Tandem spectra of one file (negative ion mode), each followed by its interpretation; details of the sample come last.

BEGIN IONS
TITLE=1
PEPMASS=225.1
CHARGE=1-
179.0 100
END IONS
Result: Tentative composition C7H13O8-. A better scan would help confirm this. Retention 7.3 min. Collision energy 35.

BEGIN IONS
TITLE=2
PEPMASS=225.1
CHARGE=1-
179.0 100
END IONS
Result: Tentative composition C7H13O8-. A better scan would help confirm this. Retention 7.3 min. Collision energy 35.

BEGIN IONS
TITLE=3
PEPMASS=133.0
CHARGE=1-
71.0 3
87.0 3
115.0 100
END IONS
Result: Tentative composition C4H5O5-. A better scan would help confirm this. Retention 7.1 min. Collision energy 35.

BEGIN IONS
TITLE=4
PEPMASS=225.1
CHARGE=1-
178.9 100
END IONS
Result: Tentative composition C7H13O8-. A better scan would help confirm this. Retention 7.2 min. Collision energy 35.

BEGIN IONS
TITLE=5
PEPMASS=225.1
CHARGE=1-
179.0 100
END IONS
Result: Tentative composition C7H13O8-. A better scan would help confirm this. Retention 7.2 min. Collision energy 35.

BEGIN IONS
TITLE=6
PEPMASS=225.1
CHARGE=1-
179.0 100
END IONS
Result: Tentative composition C7H13O8-. A better scan would help confirm this. Retention 7.2 min. Collision energy 35.

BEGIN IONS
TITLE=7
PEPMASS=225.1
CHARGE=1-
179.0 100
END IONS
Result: Tentative composition C7H13O8-. Another ion of the same compound would help confirm this. Retention 7.1 min. Collision energy 35.

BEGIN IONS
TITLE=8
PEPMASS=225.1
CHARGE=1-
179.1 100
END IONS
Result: Tentative composition C7H13O8-. A better scan would help confirm this. Retention 7.3 min. Collision energy 35.

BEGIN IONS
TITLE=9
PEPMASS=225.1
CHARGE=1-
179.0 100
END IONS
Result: Tentative composition C7H13O8-. Another ion of the same compound would help confirm this. Retention 7.1 min. Collision energy 35.

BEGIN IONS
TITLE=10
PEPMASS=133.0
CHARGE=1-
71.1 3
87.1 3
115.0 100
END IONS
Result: Tentative composition C4H5O5-. A better scan would help confirm this. Retention 7.1 min. Collision energy 35.

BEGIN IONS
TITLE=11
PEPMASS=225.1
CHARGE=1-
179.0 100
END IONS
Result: Tentative composition C7H13O8-. A better scan would help confirm this. Retention 7.2 min. Collision energy 35.

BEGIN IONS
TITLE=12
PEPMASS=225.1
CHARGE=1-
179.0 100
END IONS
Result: Tentative composition C7H13O8-. Another ion of the same compound would help confirm this. Retention 7.1 min. Collision energy 35.

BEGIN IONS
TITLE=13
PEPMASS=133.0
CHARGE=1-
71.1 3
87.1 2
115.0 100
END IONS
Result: Tentative composition C4H5O5-. A better scan would help confirm this. Retention 7.3 min. Collision energy 35.

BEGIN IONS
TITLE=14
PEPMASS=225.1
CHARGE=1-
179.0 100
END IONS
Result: Tentative composition C7H13O8-. A better scan would help confirm this. Retention 7.1 min. Collision energy 35.

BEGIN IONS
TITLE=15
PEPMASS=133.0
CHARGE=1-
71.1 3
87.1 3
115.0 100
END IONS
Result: Tentative composition C4H5O5-. A better scan would help confirm this. Retention 7.3 min. Collision energy 35.

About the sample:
Listed for the study as a whole: Jatropha curcas, blank sample
Mass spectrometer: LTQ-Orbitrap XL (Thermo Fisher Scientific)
This injection: dev stage: stage 2; tissue: fruit; organism: Jatropha curcas; isolate: KDRI2022_SE15_JC0002
Project: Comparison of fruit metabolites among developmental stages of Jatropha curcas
